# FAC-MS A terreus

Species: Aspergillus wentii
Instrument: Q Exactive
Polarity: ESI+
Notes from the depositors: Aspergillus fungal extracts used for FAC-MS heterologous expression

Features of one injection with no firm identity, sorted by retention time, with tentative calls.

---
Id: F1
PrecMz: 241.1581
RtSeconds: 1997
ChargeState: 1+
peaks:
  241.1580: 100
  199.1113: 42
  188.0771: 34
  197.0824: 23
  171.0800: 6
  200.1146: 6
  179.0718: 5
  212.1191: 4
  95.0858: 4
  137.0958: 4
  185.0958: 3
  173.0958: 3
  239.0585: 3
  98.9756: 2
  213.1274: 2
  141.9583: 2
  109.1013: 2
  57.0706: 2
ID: Low-mass fragments fit 137.0958 C9H13O+, 95.0858 C7H11+.

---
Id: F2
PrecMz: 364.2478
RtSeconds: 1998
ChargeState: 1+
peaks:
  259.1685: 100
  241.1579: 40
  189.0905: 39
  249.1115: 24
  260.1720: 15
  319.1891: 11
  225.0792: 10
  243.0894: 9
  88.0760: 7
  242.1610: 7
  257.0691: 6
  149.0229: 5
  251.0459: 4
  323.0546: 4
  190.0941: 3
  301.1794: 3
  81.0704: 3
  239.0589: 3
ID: Low-mass fragments fit 149.0229 C8H5O3+, 88.0760 C4H10NO+.

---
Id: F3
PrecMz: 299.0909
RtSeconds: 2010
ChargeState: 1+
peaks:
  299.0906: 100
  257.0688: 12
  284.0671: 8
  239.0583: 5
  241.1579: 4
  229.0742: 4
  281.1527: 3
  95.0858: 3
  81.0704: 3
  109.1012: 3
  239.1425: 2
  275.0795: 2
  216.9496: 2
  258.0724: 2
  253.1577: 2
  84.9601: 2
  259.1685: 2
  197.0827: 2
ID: Low-mass fragments fit 109.1012 C8H13+, 95.0858 C7H11+.

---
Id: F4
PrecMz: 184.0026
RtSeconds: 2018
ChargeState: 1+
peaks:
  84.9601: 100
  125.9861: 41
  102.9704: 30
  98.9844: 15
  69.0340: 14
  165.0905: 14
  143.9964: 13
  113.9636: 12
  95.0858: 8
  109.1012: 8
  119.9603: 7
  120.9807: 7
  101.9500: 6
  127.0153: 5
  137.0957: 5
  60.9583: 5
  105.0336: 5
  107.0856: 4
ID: Not annotated.

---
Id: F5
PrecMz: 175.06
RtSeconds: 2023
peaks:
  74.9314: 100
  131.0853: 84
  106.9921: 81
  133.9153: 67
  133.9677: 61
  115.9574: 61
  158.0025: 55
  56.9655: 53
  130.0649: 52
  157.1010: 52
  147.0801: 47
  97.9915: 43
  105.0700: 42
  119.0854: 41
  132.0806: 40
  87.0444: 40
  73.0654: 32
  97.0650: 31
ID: Low-mass fragments fit 105.0700 C8H9+, 97.0650 C6H9O+, 87.0444 C4H7O2+.

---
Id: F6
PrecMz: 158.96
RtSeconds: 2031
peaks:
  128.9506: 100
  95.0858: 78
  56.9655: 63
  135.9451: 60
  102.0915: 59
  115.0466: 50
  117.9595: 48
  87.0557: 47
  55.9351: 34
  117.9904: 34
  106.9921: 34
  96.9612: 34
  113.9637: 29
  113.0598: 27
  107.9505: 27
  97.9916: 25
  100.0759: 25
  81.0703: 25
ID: Unassigned.

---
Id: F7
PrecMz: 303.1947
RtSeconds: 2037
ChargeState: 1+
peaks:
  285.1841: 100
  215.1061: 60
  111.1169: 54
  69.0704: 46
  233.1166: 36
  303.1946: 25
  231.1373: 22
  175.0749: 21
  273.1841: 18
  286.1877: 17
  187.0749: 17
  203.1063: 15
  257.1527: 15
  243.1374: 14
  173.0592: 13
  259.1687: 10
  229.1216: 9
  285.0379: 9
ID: Low-mass fragments fit 111.1169 C8H15+.

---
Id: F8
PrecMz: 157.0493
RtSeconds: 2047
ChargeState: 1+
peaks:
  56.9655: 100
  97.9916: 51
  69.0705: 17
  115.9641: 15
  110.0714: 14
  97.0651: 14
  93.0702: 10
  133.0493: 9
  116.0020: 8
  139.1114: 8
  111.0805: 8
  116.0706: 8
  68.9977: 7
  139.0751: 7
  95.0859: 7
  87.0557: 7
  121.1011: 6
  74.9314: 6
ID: Low-mass fragments fit 97.0651 C6H9O+.

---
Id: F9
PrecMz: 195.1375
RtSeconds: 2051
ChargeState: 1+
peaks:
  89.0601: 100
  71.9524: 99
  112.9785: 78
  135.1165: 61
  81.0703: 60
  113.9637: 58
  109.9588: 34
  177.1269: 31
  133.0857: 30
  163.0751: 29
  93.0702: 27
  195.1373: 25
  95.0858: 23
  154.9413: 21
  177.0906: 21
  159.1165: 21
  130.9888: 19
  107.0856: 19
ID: Low-mass fragments fit 135.1165 C10H15+, 107.0856 C8H11+, 95.0858 C7H11+, 93.0702 C7H9+, 89.0601 C4H9O2+.

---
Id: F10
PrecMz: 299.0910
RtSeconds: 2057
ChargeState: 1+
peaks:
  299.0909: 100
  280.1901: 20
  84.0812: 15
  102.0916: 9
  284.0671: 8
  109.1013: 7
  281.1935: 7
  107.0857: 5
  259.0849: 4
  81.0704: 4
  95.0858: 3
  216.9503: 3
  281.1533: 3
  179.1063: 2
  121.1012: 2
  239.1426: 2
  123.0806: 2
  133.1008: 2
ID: Low-mass fragments fit 123.0806 C8H11O+, 109.1013 C8H13+, 107.0857 C8H11+, 102.0916 C5H12NO+, 95.0858 C7H11+.

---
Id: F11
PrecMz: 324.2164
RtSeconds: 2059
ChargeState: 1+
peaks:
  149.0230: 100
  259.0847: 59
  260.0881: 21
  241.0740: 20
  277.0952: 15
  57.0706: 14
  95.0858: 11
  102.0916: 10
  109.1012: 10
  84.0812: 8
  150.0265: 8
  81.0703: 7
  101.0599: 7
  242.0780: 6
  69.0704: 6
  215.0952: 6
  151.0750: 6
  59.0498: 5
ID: Low-mass fragments fit 109.1012 C8H13+, 102.0916 C5H12NO+, 101.0599 C5H9O2+, 95.0858 C7H11+.

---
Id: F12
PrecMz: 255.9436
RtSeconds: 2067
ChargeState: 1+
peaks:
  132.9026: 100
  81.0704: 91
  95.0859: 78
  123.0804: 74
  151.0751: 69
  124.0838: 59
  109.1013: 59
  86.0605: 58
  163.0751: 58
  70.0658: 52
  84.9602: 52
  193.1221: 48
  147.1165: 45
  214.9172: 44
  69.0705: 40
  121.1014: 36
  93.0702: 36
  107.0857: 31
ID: No annotation.

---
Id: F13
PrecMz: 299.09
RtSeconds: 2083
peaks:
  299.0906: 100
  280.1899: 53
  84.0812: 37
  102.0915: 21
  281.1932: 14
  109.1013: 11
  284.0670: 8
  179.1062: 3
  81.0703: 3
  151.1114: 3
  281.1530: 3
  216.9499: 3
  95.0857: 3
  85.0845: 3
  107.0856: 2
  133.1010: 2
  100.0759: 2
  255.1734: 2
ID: Low-mass fragments fit 109.1013 C8H13+, 102.0915 C5H12NO+, 95.0857 C7H11+.

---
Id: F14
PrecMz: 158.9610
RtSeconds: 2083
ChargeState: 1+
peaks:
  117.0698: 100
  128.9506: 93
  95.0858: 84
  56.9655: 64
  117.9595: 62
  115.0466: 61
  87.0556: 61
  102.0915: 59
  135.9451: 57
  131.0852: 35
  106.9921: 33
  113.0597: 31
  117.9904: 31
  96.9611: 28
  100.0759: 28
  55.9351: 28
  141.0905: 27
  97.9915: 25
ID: No confident match or formula.

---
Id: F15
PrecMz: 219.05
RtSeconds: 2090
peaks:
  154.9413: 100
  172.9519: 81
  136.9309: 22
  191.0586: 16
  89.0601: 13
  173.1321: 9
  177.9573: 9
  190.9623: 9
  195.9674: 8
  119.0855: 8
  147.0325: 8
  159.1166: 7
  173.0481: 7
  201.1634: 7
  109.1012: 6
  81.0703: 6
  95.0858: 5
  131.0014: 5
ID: Low-mass fragments fit 89.0601 C4H9O2+.
